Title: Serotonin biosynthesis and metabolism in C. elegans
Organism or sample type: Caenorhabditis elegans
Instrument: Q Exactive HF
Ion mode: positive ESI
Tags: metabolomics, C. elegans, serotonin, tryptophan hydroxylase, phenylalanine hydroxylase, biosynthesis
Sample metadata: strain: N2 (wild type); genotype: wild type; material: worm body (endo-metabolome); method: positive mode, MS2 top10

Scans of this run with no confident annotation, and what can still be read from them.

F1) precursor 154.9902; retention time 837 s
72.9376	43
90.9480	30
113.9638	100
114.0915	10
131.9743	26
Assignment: Reads as inorganic or metal-containing ion. Estimated probability 0.80.

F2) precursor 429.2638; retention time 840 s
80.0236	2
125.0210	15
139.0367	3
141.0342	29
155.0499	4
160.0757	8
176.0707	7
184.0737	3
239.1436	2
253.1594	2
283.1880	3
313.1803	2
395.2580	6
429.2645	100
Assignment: No confident formula. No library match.

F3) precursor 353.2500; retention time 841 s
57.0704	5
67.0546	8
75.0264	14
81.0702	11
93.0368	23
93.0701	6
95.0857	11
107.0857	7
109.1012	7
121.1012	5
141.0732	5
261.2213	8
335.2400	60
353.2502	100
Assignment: Mass differences fit H2O to 335.2400. Formula candidates: C21H37O2S+ 0.90. If C21H37O2S+: fragment formulas: 335.2400 C21H35OS+, 95.0857 C7H11+, 93.0368 C3H9OS+, 81.0702 C6H9+, 75.0264 C3H7S+, 67.0546 C5H7+. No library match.

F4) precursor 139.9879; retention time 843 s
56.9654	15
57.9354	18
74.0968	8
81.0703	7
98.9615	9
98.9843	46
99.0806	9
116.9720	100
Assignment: Reads as inorganic or metal-containing ion. Estimated probability 0.80.

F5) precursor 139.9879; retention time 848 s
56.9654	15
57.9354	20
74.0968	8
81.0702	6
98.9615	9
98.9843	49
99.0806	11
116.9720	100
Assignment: Reads as inorganic or metal-containing ion. Estimated probability 0.80.

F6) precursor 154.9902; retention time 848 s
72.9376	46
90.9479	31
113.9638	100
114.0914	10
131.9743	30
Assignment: Reads as inorganic or metal-containing ion. Estimated probability 0.80.

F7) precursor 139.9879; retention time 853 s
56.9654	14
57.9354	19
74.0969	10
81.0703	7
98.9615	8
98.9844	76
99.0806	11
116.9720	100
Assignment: Reads as inorganic or metal-containing ion. Estimated probability 0.80.

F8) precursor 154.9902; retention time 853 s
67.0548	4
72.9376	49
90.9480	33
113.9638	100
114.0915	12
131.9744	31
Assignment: Reads as inorganic or metal-containing ion. Estimated probability 0.80.

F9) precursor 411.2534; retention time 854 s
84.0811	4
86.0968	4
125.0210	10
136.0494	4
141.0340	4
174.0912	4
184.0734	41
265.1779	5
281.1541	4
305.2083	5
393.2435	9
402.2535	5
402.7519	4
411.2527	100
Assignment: Mass differences fit H2O to 393.2435. Small ions: 86.0968 C5H12N+, 84.0811 C5H10N+. No confident formula. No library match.

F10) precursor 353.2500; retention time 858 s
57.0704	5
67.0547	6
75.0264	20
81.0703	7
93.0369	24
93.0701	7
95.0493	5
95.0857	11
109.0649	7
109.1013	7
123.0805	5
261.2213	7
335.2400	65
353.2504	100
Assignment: Mass differences fit H2O to 335.2400. Formula candidates: C21H37O2S+ 0.89. If C21H37O2S+: main product ions: 335.2400 C21H35OS+, 93.0369 C3H9OS+, 75.0264 C3H7S+. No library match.

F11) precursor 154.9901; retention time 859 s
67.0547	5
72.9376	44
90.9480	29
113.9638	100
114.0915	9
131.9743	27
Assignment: Reads as inorganic or metal-containing ion. Estimated probability 0.80.

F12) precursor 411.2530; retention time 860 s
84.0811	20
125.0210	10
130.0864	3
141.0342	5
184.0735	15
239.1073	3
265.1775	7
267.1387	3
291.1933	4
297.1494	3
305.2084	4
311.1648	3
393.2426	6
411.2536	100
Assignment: Mass differences fit H2O to 393.2426. Small ions: 130.0864 C6H12NO2+, 84.0811 C5H10N+. No confident formula. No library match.

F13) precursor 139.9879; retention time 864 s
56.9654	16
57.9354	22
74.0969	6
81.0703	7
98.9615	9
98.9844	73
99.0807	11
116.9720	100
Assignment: Reads as inorganic or metal-containing ion. Estimated probability 0.80.

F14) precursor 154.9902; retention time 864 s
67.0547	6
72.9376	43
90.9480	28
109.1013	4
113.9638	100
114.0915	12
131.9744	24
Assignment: Reads as inorganic or metal-containing ion. Estimated probability 0.80.

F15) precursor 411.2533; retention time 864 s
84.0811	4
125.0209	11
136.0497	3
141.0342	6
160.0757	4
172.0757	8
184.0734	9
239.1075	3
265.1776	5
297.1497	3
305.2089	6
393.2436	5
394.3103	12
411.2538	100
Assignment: Mass differences fit H2O to 393.2436. Small ions: 84.0811 C5H10N+. No confident formula. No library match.

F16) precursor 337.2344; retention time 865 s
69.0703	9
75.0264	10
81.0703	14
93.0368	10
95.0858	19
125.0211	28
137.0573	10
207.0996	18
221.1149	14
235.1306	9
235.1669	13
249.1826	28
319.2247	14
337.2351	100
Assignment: Mass differences fit H2O to 319.2247. Small ions: 95.0858 C7H11+, 81.0703 C6H9+, 69.0703 C5H9+. Formula candidates: C18H34NaO4+ 0.19. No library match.

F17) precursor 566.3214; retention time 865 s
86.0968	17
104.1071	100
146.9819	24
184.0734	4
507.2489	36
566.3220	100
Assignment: Mass differences fit C3H9N to 507.2489. Fragment formulas: 507.2489 C25H41NaO7P+, 104.1071 C5H14NO+. Tentatively the lipid LPC 20:4 (C28H50NO7P, [M+Na]+). Estimated probability 0.54.

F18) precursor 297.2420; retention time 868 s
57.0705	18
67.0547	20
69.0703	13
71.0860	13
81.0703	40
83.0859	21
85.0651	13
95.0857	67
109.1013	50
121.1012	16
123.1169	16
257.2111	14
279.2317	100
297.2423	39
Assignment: Mass differences fit H2O to 279.2317. Peaks explained: 279.2317 C18H31O2+, 95.0857 C7H11+. Tentatively the lipid FA 18:2;O (C18H32O3, [M+H]+). Estimated probability 0.53.

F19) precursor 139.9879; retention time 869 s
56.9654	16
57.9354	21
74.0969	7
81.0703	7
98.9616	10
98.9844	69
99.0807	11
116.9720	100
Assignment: Reads as inorganic or metal-containing ion. Estimated probability 0.80.

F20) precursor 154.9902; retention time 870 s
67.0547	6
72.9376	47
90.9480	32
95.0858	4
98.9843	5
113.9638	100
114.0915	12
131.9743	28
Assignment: Reads as inorganic or metal-containing ion. Estimated probability 0.80.

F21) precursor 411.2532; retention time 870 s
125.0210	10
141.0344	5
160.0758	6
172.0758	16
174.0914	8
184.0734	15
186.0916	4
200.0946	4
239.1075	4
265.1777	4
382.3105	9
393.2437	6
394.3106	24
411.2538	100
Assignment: Mass differences fit H2O to 393.2437. No confident formula. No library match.

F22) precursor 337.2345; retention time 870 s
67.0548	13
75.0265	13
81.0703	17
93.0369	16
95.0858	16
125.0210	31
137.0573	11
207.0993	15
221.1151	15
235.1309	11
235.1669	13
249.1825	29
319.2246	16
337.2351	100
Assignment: Mass differences fit H2O to 319.2246. Fragments: 249.1825 C14H26NaO2+, 125.0210 C4H6NaO3+, 81.0703 C6H9+. Tentative composition C18H34NaO4+. Estimated probability 0.55.

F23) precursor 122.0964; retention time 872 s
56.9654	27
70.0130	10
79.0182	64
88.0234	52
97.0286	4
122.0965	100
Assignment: Tentative composition C8H12N+. The call may need more than this one scan. Some main peaks are unassigned, so the spectrum may be mixed.

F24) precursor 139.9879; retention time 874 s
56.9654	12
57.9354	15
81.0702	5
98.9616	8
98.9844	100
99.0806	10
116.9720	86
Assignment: Reads as inorganic or metal-containing ion. Estimated probability 0.80.

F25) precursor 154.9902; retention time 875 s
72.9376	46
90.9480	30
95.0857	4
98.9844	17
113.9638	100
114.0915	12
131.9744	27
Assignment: Reads as inorganic or metal-containing ion. Estimated probability 0.80.

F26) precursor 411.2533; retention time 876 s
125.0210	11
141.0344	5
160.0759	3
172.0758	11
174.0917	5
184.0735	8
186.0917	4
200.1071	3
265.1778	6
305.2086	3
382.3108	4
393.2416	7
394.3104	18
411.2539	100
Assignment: No confident formula. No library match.

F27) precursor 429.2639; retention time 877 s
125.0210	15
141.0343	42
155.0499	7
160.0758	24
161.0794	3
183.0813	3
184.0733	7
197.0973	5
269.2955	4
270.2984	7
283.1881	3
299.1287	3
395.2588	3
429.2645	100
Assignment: No confident formula. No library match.

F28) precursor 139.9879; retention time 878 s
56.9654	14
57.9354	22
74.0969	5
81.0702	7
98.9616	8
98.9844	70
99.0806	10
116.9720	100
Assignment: Reads as inorganic or metal-containing ion. Estimated probability 0.80.

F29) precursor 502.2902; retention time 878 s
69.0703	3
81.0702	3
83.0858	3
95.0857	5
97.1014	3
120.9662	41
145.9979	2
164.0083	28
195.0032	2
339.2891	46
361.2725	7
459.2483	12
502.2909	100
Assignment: Mass differences fit C2H8NO4P to 361.2725. Main product ions: 459.2483 C21H41NaO7P+, 361.2725 C21H38NaO3+, 339.2891 C21H39O3+, 164.0083 C2H8NNaO4P+. Likely formula C23H46NO7P ([M+Na]+, ion C23H46NNaO7P+). Estimated probability 1.00.
